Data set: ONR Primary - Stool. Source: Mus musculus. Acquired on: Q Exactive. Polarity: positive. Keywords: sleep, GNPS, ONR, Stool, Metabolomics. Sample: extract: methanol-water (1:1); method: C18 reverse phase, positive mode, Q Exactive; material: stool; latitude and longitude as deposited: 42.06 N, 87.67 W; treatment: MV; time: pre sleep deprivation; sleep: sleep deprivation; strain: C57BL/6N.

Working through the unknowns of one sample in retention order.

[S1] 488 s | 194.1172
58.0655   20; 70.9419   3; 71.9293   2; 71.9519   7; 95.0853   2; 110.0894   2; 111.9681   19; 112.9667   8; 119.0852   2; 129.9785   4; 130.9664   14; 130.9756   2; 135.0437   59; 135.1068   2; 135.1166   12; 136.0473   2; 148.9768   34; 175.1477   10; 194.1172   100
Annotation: Tentatively (4-carboxyphenyl)methyl-trimethylazanium, C[N+](C)(C)Cc1ccc(C(=O)O)cc1 (C11H16NO2, [M]+).

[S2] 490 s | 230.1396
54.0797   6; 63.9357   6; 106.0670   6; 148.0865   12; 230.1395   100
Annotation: The ion is C12H16N5+. A better scan would help confirm this.

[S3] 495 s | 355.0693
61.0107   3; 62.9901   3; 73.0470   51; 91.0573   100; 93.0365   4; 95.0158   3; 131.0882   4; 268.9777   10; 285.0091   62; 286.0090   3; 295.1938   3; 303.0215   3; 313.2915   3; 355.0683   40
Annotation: Reads as siloxane background ion.

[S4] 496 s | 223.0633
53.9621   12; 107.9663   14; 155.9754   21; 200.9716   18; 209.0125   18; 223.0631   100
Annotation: Reads as inorganic or metal-containing ion. A better scan would help confirm this.

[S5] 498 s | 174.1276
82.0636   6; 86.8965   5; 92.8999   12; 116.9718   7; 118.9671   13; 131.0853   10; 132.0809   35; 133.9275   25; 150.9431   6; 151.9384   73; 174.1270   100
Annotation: Best ion formula, uncertain: C12H16N+. A better scan would help confirm this.

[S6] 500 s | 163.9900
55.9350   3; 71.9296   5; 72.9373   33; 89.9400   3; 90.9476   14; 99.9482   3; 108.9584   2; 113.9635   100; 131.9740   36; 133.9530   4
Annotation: Reads as inorganic or metal-containing ion.

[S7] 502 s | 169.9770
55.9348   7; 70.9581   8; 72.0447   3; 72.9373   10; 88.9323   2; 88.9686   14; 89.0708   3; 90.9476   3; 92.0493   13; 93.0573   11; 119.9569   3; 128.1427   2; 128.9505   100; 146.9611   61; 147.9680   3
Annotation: Reads as inorganic or metal-containing ion.

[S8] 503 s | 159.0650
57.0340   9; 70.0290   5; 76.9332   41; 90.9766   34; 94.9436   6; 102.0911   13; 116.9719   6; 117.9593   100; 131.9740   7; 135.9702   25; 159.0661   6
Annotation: Reads as inorganic or metal-containing ion.

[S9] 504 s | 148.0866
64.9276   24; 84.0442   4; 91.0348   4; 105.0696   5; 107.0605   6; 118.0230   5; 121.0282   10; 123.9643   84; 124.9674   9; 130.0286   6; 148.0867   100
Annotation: Best ion formula, uncertain: C8H10N3+. A better scan would help confirm this. Much of the strong signal is not assigned to this ion.

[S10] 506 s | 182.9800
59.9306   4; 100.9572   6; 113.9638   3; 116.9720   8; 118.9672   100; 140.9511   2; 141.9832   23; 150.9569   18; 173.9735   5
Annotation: Reads as inorganic or metal-containing ion.

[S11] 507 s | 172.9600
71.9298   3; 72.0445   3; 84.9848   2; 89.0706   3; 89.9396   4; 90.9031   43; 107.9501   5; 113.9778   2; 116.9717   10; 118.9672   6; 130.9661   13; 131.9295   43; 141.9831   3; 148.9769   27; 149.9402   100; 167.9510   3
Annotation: Reads as inorganic or metal-containing ion.

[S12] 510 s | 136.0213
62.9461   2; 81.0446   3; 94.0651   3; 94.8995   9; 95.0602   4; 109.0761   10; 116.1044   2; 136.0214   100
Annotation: Reads as inorganic or metal-containing ion. A better scan would help confirm this.

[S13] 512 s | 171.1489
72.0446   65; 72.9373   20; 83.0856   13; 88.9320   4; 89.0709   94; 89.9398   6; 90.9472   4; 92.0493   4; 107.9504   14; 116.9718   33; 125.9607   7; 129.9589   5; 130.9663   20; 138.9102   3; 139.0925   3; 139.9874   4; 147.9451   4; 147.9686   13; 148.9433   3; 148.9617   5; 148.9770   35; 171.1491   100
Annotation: Best ion formula, uncertain: C9H19N2O+. This spectrum alone may not be enough to confirm it.
Chance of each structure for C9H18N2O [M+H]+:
  32% 3-Cyclohexyl-1,1-dimethylurea, CN(C)C(=O)NC1CCCCC1
  68% something else
Fragment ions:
  171.1491: precursor
  92.0493: C6H6N+ (loss of C3H13NO)
  89.0709: C3H9N2O+ (loss of C6H10)
  83.0856: C6H11+ (loss of C3H8N2O)
  72.0446: C3H6NO+ (loss of C6H13N)

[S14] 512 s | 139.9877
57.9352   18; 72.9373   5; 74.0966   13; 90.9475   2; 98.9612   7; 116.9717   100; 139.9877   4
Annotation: Reads as inorganic or metal-containing ion.

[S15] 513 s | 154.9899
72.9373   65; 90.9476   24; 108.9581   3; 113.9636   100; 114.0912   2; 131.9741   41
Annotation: Reads as inorganic or metal-containing ion.

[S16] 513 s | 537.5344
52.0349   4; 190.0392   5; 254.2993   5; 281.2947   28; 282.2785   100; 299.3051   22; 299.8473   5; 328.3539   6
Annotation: Likely N-[2-(hexadecanoylamino)ethyl]hexadecanamide, CCCCCCCCCCCCCCCC(=O)NCCNC(=O)CCCCCCCCCCCCCCC or a close isomer (C34H68N2O2, [M+H]+). Class: Fatty Acyls.
Chance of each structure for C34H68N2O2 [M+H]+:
  72% N-[2-(hexadecanoylamino)ethyl]hexadecanamide, CCCCCCCCCCCCCCCC(=O)NCCNC(=O)CCCCCCCCCCCCCCC
  4% 2-hexyl-N-[2-(2-hexyldecanoylamino)ethyl]decanamide, CCCCCCCCC(CCCCCC)C(=O)NCCNC(=O)C(CCCCCC)CCCCCCCC
  24% something else
Fragment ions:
  299.3051: C18H39N2O+
  282.2785: C18H36NO+
  281.2947: C18H37N2+
